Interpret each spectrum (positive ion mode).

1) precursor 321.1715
159.1172, 337 C12H15+ loss of C6H10O5
173.0964, 434 C12H13O+ loss of C6H12O4
173.1331, 337 C13H17+ loss of C5H8O5
187.1118, 427 C13H15O+ loss of C5H10O4
201.0916, 460 C13H13O2+ loss of C5H12O3
201.1281, 443 C14H17O+ loss of C4H8O4
215.1073, 425 C14H15O2+ loss of C4H10O3
215.1427, 365
229.0853, 357
229.1226, 479 C15H17O2+ loss of C3H8O3
243.1017, 375 C15H15O3+ loss of C3H10O2
243.1379, 485 C16H19O2+ loss of C2H6O3
247.1069, 569
247.1335, 333 C15H19O3+ loss of C3H6O2
261.1140, 491 C15H17O4+ loss of C3H8O
261.1495, 602 C16H21O3+ loss of C2H4O2
271.1331, 338 C17H19O3+ loss of CH6O2
275.1646, 339 C17H23O3+ loss of CH2O2
289.1126, 477
289.1448, 551 C17H21O4+ loss of CH4O
303.1594, 572 C18H23O4+ loss of H2O
321.1693, 1000 C18H25O5+ precursor
Annotation: Ion C18H25O5+, likely [M+H]+ of C18H24O5; structure open. (p = 0.83). Eluted at 280 s.

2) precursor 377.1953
95.0861, 260 C7H11+
107.0861, 270 C8H11+
123.0808, 265 C8H11O+
133.1017, 274 C10H13+
135.0806, 241 C9H11O+
149.0965, 252 C10H13O+
157.1018, 228 C12H13+
169.1017, 228 C13H13+
173.0966, 263 C12H13O+
229.1217, 263
257.1183, 254 C16H17O3+ loss of C5H12O3
271.1333, 290 C17H19O3+ loss of C4H10O3
281.1551, 272 C19H21O2+ loss of C2H8O4
285.1131, 245
285.1493, 272 C18H21O3+ loss of C3H8O3
299.1648, 493 C19H23O3+ loss of C2H6O3
317.1415, 305 C18H21O5+ loss of C3H8O
327.1598, 341 C20H23O4+ loss of CH6O2
345.1331, 311
345.1700, 481 C20H25O5+ loss of CH4O
359.1927, 422
377.1953, 1000 C21H29O6+ precursor
Annotation: Ion C21H29O6+, likely [M+H]+ of C21H28O6; structure open. Likely class: Prenol lipids. (p = 0.83). Eluted at 285 s.

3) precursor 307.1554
119.0860, 438 C9H11+ loss of C8H12O5
130.1596, 428
145.1013, 357 C11H13+ loss of C6H10O5
159.0806, 416 C11H11O+ loss of C6H12O4
159.1172, 562 C12H15+ loss of C5H8O5
161.0599, 451 C10H9O2+ loss of C7H14O3
173.0962, 562 C12H13O+ loss of C5H10O4
177.1276, 935 C12H17O+ loss of C5H6O4
178.1311, 1000
187.0757, 539 C12H11O2+ loss of C5H12O3
187.1119, 954 C13H15O+ loss of C4H8O4
201.1276, 409 C14H17O+ loss of C3H6O4
215.1070, 707 C14H15O2+ loss of C3H8O3
229.1225, 746 C15H17O2+ loss of C2H6O3
233.1173, 498 C14H17O3+ loss of C3H6O2
247.0959, 704
247.1333, 756 C15H19O3+ loss of C2H4O2
275.0919, 629
275.1282, 616 C16H19O4+ loss of CH4O
289.1448, 424 C17H21O4+ loss of H2O
289.1808, 534
307.1538, 898 C17H23O5+ precursor
Annotation: The ion is C17H23O5+. (p = 1.00). Eluted at 281 s.

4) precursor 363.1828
109.0654, 365 C7H9O+
127.0757, 427 C7H11O2+
149.0962, 432 C10H13O+
173.0964, 395 C12H13O+ loss of C8H14O5
191.1072, 439 C12H15O2+ loss of C8H12O4
243.1019, 369 C15H15O3+ loss of C5H12O3
257.1176, 373 C16H17O3+ loss of C4H10O3
257.1546, 372 C17H21O2+ loss of C3H6O4
271.1338, 421 C17H19O3+ loss of C3H8O3
285.1130, 392 C17H17O4+ loss of C3H10O2
285.1493, 601 C18H21O3+ loss of C2H6O3
299.1647, 448 C19H23O3+ loss of CH2O2 + H2O
303.1232, 373 C17H19O5+ loss of C3H8O
303.1600, 460 C18H23O4+ loss of C2H4O2
313.1448, 345 C19H21O4+ loss of CH6O2
317.1761, 350 C19H25O4+ loss of CH2O2
327.1597, 436 C20H23O4+ loss of 2 H2O
331.1188, 342
331.1556, 448 C19H23O5+ loss of CH4O
345.1333, 373
345.1703, 592 C20H25O5+ loss of H2O
363.1805, 1000 C20H27O6+ precursor
Annotation: Ion C20H27O6+, likely [M+H]+ of C20H26O6; structure open. (p = 0.89). Eluted at 258 s.

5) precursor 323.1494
119.0859, 515 C9H11+
133.1016, 430 C10H13+ loss of C7H10O6
157.1015, 475 C12H13+ loss of C5H10O6
161.0963, 394 C11H13O+ loss of C6H10O5
175.0756, 450 C11H11O2+ loss of C6H12O4
175.1120, 563 C12H15O+ loss of C5H8O5
185.0961, 559 C13H13O+ loss of C4H10O5
189.0913, 697 C12H13O2+ loss of C5H10O4
203.1069, 998 C13H15O2+ loss of C4H8O4
213.0917, 467 C14H13O2+ loss of C3H10O4
217.1224, 578 C14H17O2+ loss of C3H6O4
231.1020, 959 C14H15O3+ loss of C3H8O3
231.1375, 618
245.1181, 740 C15H17O3+ loss of C2H6O3
245.1541, 575 C16H21O2+ loss of CH2O4
249.1127, 438 C14H17O4+ loss of C3H6O2
263.1278, 956 C15H19O4+ loss of C2H4O2
273.1129, 460 C16H17O4+ loss of CH6O2
273.1460, 396
291.1232, 717 C16H19O5+ loss of CH4O
305.1752, 707
323.1486, 1000 C17H23O6+ precursor
Annotation: Ion C17H23O6+, likely [M+H]+ of C17H22O6; structure open. (p = 0.83). Eluted at 275 s.

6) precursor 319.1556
135.0806, 154 C9H11O+ loss of C9H12O4
145.1012, 146 C11H13+ loss of C7H10O5
161.0963, 138 C11H13O+ loss of C7H10O4
171.1168, 153 C13H15+ loss of C5H8O5
177.0910, 144 C11H13O2+ loss of C7H10O3
199.1116, 227 C14H15O+ loss of C4H8O4
213.0916, 145 C14H13O2+ loss of C4H10O3
213.1278, 199 C15H17O+ loss of C3H6O4
227.1061, 173
231.1015, 186 C14H15O3+ loss of C4H8O2
241.1224, 298 C16H17O2+ loss of C2H6O3
245.1173, 183 C15H17O3+ loss of C3H6O2
255.1382, 157 C17H19O2+ loss of CH2O2 + H2O
259.0608, 138
259.0943, 186
259.1339, 299 C16H19O3+ loss of C2H4O2
273.1500, 240 C17H21O3+ loss of CH2O2
287.1303, 185 C17H19O4+ loss of CH4O
301.1090, 229
301.1448, 298 C18H21O4+ loss of H2O
301.1815, 222
319.1552, 1000 C18H23O5+ precursor
Annotation: The ion is C18H23O5+. A better scan would help confirm this. (p = 0.93). Eluted at 257 s.

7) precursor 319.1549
135.0810, 164 C9H11O+ loss of C9H12O4
157.1011, 167 C12H13+ loss of C6H10O5
173.0963, 153 C12H13O+ loss of C6H10O4
199.1125, 213 C14H15O+ loss of C4H8O4
213.1277, 154 C15H17O+ loss of C3H6O4
217.1230, 171 C14H17O2+ loss of C4H6O3
227.1080, 173 C15H15O2+ loss of C3H8O3
227.1427, 171
231.1026, 153 C14H15O3+ loss of C4H8O2
231.1374, 214
241.1225, 277 C16H17O2+ loss of C2H6O3
245.1174, 161 C15H17O3+ loss of C3H6O2
252.1312, 158
259.0974, 261 C15H15O4+ loss of C3H8O
259.1322, 350
273.1488, 223 C17H21O3+ loss of CH2O2
287.0932, 166
287.1288, 217 C17H19O4+ loss of CH4O
301.1075, 155
301.1443, 347 C18H21O4+ loss of H2O
301.1804, 276
319.1540, 1000 C18H23O5+ precursor
Annotation: The ion is C18H23O5+. (p = 1.00). Eluted at 263 s.

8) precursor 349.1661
107.0859, 264 C8H11+
119.0857, 257 C9H11+
187.1121, 301 C13H15O+ loss of C6H10O5
201.0911, 304 C13H13O2+ loss of C6H12O4
211.1127, 267 C15H15O+ loss of C4H10O5
215.1063, 291
225.1281, 255 C16H17O+ loss of C3H8O5
229.1219, 386
243.1372, 371
257.0815, 245
257.1174, 326 C16H17O3+ loss of C3H8O3
263.1030, 343
271.0971, 252 C16H15O4+ loss of C3H10O2
271.1335, 406 C17H19O3+ loss of C2H6O3
289.1440, 418 C17H21O4+ loss of C2H4O2
303.1599, 276 C18H23O4+ loss of CH2O2
313.1809, 272
317.1037, 278
317.1399, 350 C18H21O5+ loss of CH4O
331.1540, 446 C19H23O5+ loss of H2O
331.1914, 488
349.1642, 1000 C19H25O6+ precursor
Annotation: The ion is C19H25O6+. (p = 1.00). Eluted at 260 s.

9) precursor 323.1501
119.0860, 457 C9H11+
157.1014, 460 C12H13+ loss of C5H10O6
159.1170, 445 C12H15+ loss of C5H8O6
161.0962, 503 C11H13O+ loss of C6H10O5
175.0757, 436 C11H11O2+ loss of C6H12O4
175.1118, 590 C12H15O+ loss of C5H8O5
185.0966, 584 C13H13O+ loss of C4H10O5
189.0911, 680 C12H13O2+ loss of C5H10O4
203.1071, 852 C13H15O2+ loss of C4H8O4
213.0913, 413 C14H13O2+ loss of C3H10O4
217.0859, 422 C13H13O3+ loss of C4H10O3
217.1219, 687
231.1020, 941 C14H15O3+ loss of C3H8O3
231.1377, 436 C15H19O2+ loss of C2H4O4
245.1175, 877 C15H17O3+ loss of C2H6O3
245.1536, 498 C16H21O2+ loss of CH2O4
263.1284, 783 C15H19O4+ loss of C2H4O2
273.1132, 553 C16H17O4+ loss of CH6O2
291.1235, 732 C16H19O5+ loss of CH4O
305.1391, 511 C17H21O5+ loss of H2O
305.1751, 681
323.1488, 1000 C17H23O6+ precursor
Annotation: Ion C17H23O6+, likely [M+H]+ of C17H22O6; structure open. (p = 0.87). Eluted at 265 s.

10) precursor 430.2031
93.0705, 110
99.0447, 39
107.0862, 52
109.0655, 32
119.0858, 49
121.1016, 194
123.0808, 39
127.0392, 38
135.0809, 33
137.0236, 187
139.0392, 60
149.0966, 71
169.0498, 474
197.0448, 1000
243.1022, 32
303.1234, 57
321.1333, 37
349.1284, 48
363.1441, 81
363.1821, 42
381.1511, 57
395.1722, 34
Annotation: Reads as calcium adduct ion (CaC15H38N2O7S+). (p = 0.54). Eluted at 283 s.

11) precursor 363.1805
155.0704, 309 C8H11O3+
156.0739, 263
173.0812, 220 C8H13O4+ loss of C12H14O2
174.0847, 185
211.1125, 146 C15H15O+ loss of C5H12O5
215.1067, 139 C14H15O2+ loss of C6H12O4
218.1097, 136 C17H14+•
225.1281, 142 C16H17O+ loss of C4H10O5
229.1226, 170 C15H17O2+ loss of C5H10O4
243.1021, 135 C15H15O3+ loss of C5H12O3
257.1537, 171 C17H21O2+ loss of C3H6O4
271.1335, 194 C17H19O3+ loss of C3H8O3
285.1128, 147 C17H17O4+ loss of C3H10O2
285.1487, 239 C18H21O3+ loss of C2H6O3
299.1650, 135 C19H23O3+ loss of CH2O2 + H2O
303.1596, 195 C18H23O4+ loss of C2H4O2
313.1433, 175 C19H21O4+ loss of CH6O2
331.1542, 182 C19H23O5+ loss of CH4O
345.1696, 201 C20H25O5+ loss of H2O
345.2070, 154
346.1581, 1000
363.1801, 614 C20H27O6+ precursor
Annotation: Ion C20H27O6+, likely [M+H]+ of C20H26O6; structure open. (p = 0.84). Eluted at 270 s.

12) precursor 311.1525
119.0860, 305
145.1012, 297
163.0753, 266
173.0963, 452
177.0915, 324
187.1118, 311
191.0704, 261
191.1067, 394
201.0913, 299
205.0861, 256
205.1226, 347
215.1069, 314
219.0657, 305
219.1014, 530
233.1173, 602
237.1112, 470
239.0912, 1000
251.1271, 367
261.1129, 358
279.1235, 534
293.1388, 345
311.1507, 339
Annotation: Small ions: 145.1012 C11H13+, 119.0860 C9H11+. No confident formula. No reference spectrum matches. Eluted at 257 s.

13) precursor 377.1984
107.0860, 328 C8H11+
119.0860, 353 C9H11+
145.1013, 302 C11H13+
157.1015, 323 C12H13+
161.0961, 316 C11H13O+
194.0537, 338
211.1125, 316 C15H15O+ loss of C6H14O5
239.1440, 349 C17H19O+ loss of C4H10O5
243.1021, 320 C15H15O3+ loss of C6H14O3
257.1183, 366 C16H17O3+ loss of C5H12O3
285.1136, 424
285.1499, 367 C18H21O3+ loss of C3H8O3
299.1287, 376 C18H19O4+ loss of C3H10O2
299.1654, 397 C19H23O3+ loss of C2H6O3
317.1390, 369 C18H21O5+ loss of C3H8O
317.1749, 324 C19H25O4+ loss of C2H4O2
327.1595, 379 C20H23O4+ loss of CH6O2
331.1912, 322 C20H27O4+ loss of CH2O2
345.1334, 306
345.1701, 492 C20H25O5+ loss of CH4O
359.1858, 680 C21H27O5+ loss of H2O
377.1961, 1000 C21H29O6+ precursor
Annotation: Ion C21H29O6+, likely [M+H]+ of C21H28O6; structure open. (p = 0.81). Eluted at 277 s.

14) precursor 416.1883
93.0706, 193 C7H9+
95.0133, 106 C5H3O2+
99.0447, 138 C5H7O2+
111.0445, 117 C6H7O2+
113.0238, 628 C5H5O3+
121.1015, 233 C9H13+
127.0394, 328 C6H7O3+
149.0964, 98 C10H13O+
155.0341, 1000 C7H7O4+
167.1069, 207 C10H15O2+
183.0291, 733 C8H7O5+
201.0396, 258 C8H9O6+
215.1062, 77
261.1116, 72
289.1078, 79 C16H17O5+ loss of CH14NNaO4
303.1235, 89
321.1342, 106 C17H21O6+ loss of H10NNaO3
335.1134, 80
349.1294, 122
349.1610, 93
367.1383, 77
367.1782, 79
Annotation: Tentative composition C17H31NNaO9+. This ion alone may not settle the call. (p = 0.76). Eluted at 268 s.

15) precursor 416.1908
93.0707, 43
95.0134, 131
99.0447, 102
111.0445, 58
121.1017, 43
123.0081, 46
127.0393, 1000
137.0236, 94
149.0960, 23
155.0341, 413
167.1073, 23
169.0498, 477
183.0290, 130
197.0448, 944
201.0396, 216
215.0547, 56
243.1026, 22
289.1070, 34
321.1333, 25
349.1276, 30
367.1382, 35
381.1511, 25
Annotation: Candidate ion formulas, none certain: C19H30NO9+ 0.57; C17H31NNaO9+ 0.09. Top candidate: [M+NH4]+ of C19H26O9. Assuming C19H30NO9+: fragments: 215.0547 C9H11O6+, 201.0396 C8H9O6+, 197.0448 C9H9O5+, 183.0290 C8H7O5+, 169.0498 C8H9O4+, 155.0341 C7H7O4+, 137.0236 C7H5O3+, 127.0393 C6H7O3+, 121.1017 C9H13+, 111.0445 C6H7O2+, 99.0447 C5H7O2+, 95.0134 C5H3O2+, 93.0707 C7H9+. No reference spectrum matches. Eluted at 262 s.

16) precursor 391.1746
99.0446, 193 C5H7O2+
149.0234, 1000 C8H5O3+
149.0965, 163 C10H13O+
157.1012, 161 C12H13+
171.1167, 162 C13H15+
185.1326, 201 C14H17+
211.1119, 157 C15H15O+ loss of C6H12O6
225.1278, 158 C16H17O+ loss of C5H10O6
241.1227, 264 C16H17O2+ loss of C5H10O5
253.1254, 163
255.1383, 205 C17H19O2+ loss of C4H8O5
267.1393, 173 C18H19O2+ loss of C3H8O5
271.1337, 197 C17H19O3+ loss of C4H8O4
299.1296, 177 C18H19O4+ loss of C3H8O3
311.2010, 254
313.1443, 246 C19H21O4+ loss of C2H6O3
327.1596, 161 C20H23O4+ loss of CH2O2 + H2O
355.1914, 260
359.1522, 209 C20H23O6+ loss of CH4O
373.1638, 234
373.2061, 259
391.1745, 713 C21H27O7+ precursor
Annotation: Tentatively Salvinorin B, COC(=O)C1CC(O)C(=O)C2C1(C)CCC1C(=O)OC(c3ccoc3)CC12C (C21H26O7, [M+H]+). (p = 0.66). Eluted at 260 s.
Candidates for C21H26O7 [M+H]+, with the chance of each: Salvinorin B, COC(=O)C1CC(O)C(=O)C2C1(C)CCC1C(=O)OC(c3ccoc3)CC12C (0.66) | COC1=CC(O)C2CC3OC(=O)CC4C(C)=C(OC)C(=O)C(C2(C)C1=O)C34C (0.07) | C=C1CC23CC1(O)CCC2C12CCCC(C(=O)OC)(C(=O)O1)C2C3C(=O)OC (0.05) | other (0.22)

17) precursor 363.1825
107.0860, 223 C8H11+
119.0859, 239 C9H11+
129.0548, 229 C6H9O3+
135.0810, 216 C9H11O+
215.1065, 233 C14H15O2+ loss of C6H12O4
226.0794, 508
243.1015, 326 C15H15O3+ loss of C5H12O3
243.1382, 244 C16H19O2+ loss of C4H8O4
257.1538, 242 C17H21O2+ loss of C3H6O4
271.0621, 374
271.1346, 313 C17H19O3+ loss of C3H8O3
285.1134, 216 C17H17O4+ loss of C3H10O2
285.1501, 427 C18H21O3+ loss of C2H6O3
299.1658, 262 C19H23O3+ loss of CH2O2 + H2O
303.1244, 236 C17H19O5+ loss of C3H8O
303.1606, 276 C18H23O4+ loss of C2H4O2
313.1449, 256 C19H21O4+ loss of CH6O2
331.1187, 229
331.1556, 342 C19H23O5+ loss of CH4O
345.1714, 512 C20H25O5+ loss of H2O
345.2077, 245
363.1809, 1000 C20H27O6+ precursor
Annotation: Ion C20H27O6+, likely [M+H]+ of C20H26O6; structure open. (p = 0.85). Eluted at 273 s.

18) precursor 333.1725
119.0860, 230 C9H11+
135.0809, 166 C9H11O+ loss of C10H14O4
157.1015, 202 C12H13+ loss of C7H12O5
187.1118, 171 C13H15O+ loss of C6H10O4
199.1118, 210 C14H15O+ loss of C5H10O4
213.1278, 259 C15H17O+ loss of C4H8O4
217.1235, 170 C14H17O2+ loss of C5H8O3
227.1066, 222 C15H15O2+ loss of C4H10O3
227.1425, 211
241.0858, 195
241.1222, 291 C16H17O2+ loss of C3H8O3
255.1390, 341 C17H19O2+ loss of C2H6O3
259.1342, 227 C16H19O3+ loss of C3H6O2
269.1544, 182 C18H21O2+ loss of CH2O2 + H2O
273.1124, 258 C16H17O4+ loss of C3H8O
273.1497, 362 C17H21O3+ loss of C2H4O2
287.1648, 267 C18H23O3+ loss of CH2O2
301.1095, 220
301.1435, 238 C18H21O4+ loss of CH4O
315.1596, 326 C19H23O4+ loss of H2O
315.1964, 400
333.1692, 1000 C19H25O5+ precursor
Annotation: The ion is C19H25O5+. (p = 1.00). Eluted at 279 s.

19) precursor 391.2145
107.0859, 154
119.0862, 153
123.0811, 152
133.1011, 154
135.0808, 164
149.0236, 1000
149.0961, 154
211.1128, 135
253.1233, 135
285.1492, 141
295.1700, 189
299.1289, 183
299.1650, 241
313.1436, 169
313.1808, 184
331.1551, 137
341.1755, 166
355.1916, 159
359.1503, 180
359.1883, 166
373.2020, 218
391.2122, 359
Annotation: Neutral losses: CH4O to 359.1883. Small ions: 133.1011 C10H13+, 123.0811 C8H11O+, 119.0862 C9H11+, 107.0859 C8H11+. No confident formula. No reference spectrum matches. Eluted at 281 s.

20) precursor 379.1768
159.1174, 282 C12H15+
173.0970, 300 C12H13O+
199.1126, 291 C14H15O+ loss of C6H12O6
213.1277, 298 C15H17O+ loss of C5H10O6
227.1066, 304 C15H15O2+ loss of C5H12O5
241.0858, 329
241.1232, 409 C16H17O2+ loss of C4H10O5
242.0894, 417
255.1372, 373
259.1336, 381 C16H19O3+ loss of C4H8O4
273.1493, 315 C17H21O3+ loss of C3H6O4
283.1342, 311 C18H19O3+ loss of C2H8O4
287.0879, 596
287.1287, 453 C17H19O4+ loss of C3H8O3
301.1074, 283 C17H17O5+ loss of C3H10O2
301.1444, 566 C18H21O4+ loss of C2H6O3
319.1545, 285 C18H23O5+ loss of C2H4O2
329.1392, 353 C19H21O5+ loss of CH6O2
347.1169, 381
347.1501, 355 C19H23O6+ loss of CH4O
361.1652, 468 C20H25O6+ loss of H2O
379.1748, 1000 C20H27O7+ precursor
Annotation: Tentative composition C20H27O7+. (p = 0.58). Eluted at 257 s.

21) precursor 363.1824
93.0705, 328 C7H9+
105.0704, 233 C8H9+
107.0861, 311 C8H11+
135.0809, 219 C9H11O+
137.0236, 307 C7H5O3+
157.1013, 267 C12H13+
169.0498, 674 C8H9O4+ loss of C12H18O2
197.0449, 596 C9H9O5+ loss of C11H18O
215.1061, 217
225.1276, 213 C16H17O+ loss of C4H10O5
229.1230, 211 C15H17O2+ loss of C5H10O4
243.1388, 272 C16H19O2+ loss of C4H8O4
257.1537, 209 C17H21O2+ loss of C3H6O4
271.1342, 248 C17H19O3+ loss of C3H8O3
285.1506, 343 C18H21O3+ loss of C2H6O3
303.1260, 217
303.1613, 307 C18H23O4+ loss of C2H4O2
317.1756, 217 C19H25O4+ loss of CH2O2
331.1559, 317 C19H23O5+ loss of CH4O
345.1712, 385 C20H25O5+ loss of H2O
345.2085, 248
363.1807, 1000 C20H27O6+ precursor
Annotation: Tentative composition C20H27O6+. (p = 0.62). Eluted at 281 s.

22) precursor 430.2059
79.0549, 26
81.0706, 16
93.0705, 128 C7H9+
107.0860, 35
111.0447, 15
111.0807, 16
119.0860, 17
121.1016, 155 C9H13+
127.0393, 26
131.0858, 15
137.0236, 151 C7H5O3+
139.0392, 32
141.0548, 78 C7H9O3+
149.0964, 49 C10H13O+
155.0343, 18
169.0498, 402 C8H9O4+
197.0448, 1000 C9H9O5+
215.0547, 26
285.1122, 15
303.1226, 15
363.1427, 61
381.1517, 25
Annotation: Tentative composition C20H32NO9+. A better scan would help confirm this. (p = 0.54). Eluted at 284 s.

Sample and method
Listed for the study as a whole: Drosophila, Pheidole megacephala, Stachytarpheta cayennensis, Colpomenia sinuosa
Instrument: Q Exactive
Extract: methanol (100%)
Material: seawater dissolved organic matter
Method: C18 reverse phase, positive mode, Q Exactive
Latitude and longitude as deposited: 21.62 N, 158.02 W
Study: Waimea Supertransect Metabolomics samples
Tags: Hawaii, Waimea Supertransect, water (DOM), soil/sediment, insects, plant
